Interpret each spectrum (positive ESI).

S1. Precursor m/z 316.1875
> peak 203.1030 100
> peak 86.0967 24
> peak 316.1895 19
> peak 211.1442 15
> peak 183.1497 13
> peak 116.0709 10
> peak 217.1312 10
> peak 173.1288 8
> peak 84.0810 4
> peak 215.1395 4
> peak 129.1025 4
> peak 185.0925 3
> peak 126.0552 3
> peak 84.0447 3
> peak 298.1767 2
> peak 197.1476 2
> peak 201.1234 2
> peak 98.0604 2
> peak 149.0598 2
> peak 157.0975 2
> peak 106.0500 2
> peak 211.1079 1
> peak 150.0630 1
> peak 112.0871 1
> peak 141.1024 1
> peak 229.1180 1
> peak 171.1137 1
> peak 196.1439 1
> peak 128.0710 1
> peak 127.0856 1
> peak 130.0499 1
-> C14H26N3O5+; most likely C14H25N3O5 as [M+H]+. No structure assigned. Confidence 0.78. RT = 51 s.
Structure candidates for C14H25N3O5 [M+H]+, most likely first: Ile-Pro-Ser, CCC(C)C(N)C(=O)N1CCCC1C(=O)NC(CO)C(=O)O, p=0.15; other, p=0.85
Annotated peaks: 316.1895: C14H26N3O5+ precursor; 211.1442: C11H19N2O2+; 203.1030: C8H15N2O4+; 183.1497: C10H19N2O+; 173.1288: C8H17N2O2+; 116.0709: C5H10NO2+; 86.0967: C5H12N+; 84.0810: C5H10N+

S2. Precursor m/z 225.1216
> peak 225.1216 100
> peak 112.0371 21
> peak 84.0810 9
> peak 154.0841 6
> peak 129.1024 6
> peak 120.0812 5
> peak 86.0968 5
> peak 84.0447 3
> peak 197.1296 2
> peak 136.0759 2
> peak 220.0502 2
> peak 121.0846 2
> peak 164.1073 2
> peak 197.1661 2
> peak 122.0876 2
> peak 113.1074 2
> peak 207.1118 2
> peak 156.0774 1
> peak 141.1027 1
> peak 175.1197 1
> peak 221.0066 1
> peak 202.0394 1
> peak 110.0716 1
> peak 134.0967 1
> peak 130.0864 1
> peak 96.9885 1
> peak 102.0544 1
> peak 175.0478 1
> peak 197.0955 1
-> C9H18N2NaO3+; most likely C9H18N2O3 as [M+Na]+. No structure assigned. Confidence 0.84. RT = 51 s.
Structure candidates for C9H18N2O3 [M+Na]+, most likely first: Ala-Leu, CC(C)CC(NC(=O)C(C)N)C(=O)O, p=0.23; Leu-ala, CC(C)CC(N)C(=O)NC(C)C(=O)O, p=0.11; Ala-Ile, CCC(C)C(NC(=O)C(C)N)C(=O)O, p=0.09; H-ile-ala-oh, CCC(C)C(N)C(=O)NC(C)C(=O)O, p=0.08; other, p=0.49
Annotated peaks: 225.1216: C9H18N2NaO3+ precursor; 207.1118: C9H16N2NaO2+; 154.0841: C6H13NNaO2+; 141.1027: C7H13N2O+; 136.0759: C8H10NO+; 134.0967: C9H12N+; 130.0864: C6H12NO2+; 129.1024: C6H13N2O+; 120.0812: C8H10N+; 113.1074: C6H13N2+; 112.0371: C3H7NNaO2+; 102.0544: C4H8NO2+; 86.0968: C5H12N+; 84.0810: C5H10N+; 84.0447: C4H6NO+

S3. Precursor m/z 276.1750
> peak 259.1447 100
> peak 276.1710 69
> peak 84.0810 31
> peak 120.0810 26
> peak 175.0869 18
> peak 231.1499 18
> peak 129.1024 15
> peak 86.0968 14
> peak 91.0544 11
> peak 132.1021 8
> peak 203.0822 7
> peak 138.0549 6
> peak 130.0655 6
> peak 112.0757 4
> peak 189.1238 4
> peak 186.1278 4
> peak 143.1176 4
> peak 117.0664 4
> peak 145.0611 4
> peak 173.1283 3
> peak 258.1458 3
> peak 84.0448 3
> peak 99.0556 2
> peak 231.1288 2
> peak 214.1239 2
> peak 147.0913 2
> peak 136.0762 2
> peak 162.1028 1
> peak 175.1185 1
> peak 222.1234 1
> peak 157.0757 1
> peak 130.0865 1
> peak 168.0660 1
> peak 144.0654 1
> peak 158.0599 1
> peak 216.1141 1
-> Low-mass fragments fit 130.0655 C9H8N+, 120.0810 C8H10N+, 91.0544 C7H7+, 86.0968 C5H12N+, 84.0810 C5H10N+. Often a marker: 120.0810 (phenylalanine immonium), 84.0810 (lysine or pipecolate immonium); isomers are possible. RT = 52 s

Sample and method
Species: Bacillus subtilis
Mass spectrometer: Q Exactive
Data set: Bacillus-Fungus interaction IV
Tags: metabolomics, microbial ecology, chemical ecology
